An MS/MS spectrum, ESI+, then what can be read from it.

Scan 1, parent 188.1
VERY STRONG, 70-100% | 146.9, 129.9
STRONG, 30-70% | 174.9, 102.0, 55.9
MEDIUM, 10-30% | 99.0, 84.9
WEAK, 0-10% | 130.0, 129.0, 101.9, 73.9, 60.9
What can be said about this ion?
Likely inorganic or metal-containing ion. A better scan would help confirm this. (p = 0.78). Eluted at 9.6 min.

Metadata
MS platform: ABI Sciex 5600 TripleTOF
Preparation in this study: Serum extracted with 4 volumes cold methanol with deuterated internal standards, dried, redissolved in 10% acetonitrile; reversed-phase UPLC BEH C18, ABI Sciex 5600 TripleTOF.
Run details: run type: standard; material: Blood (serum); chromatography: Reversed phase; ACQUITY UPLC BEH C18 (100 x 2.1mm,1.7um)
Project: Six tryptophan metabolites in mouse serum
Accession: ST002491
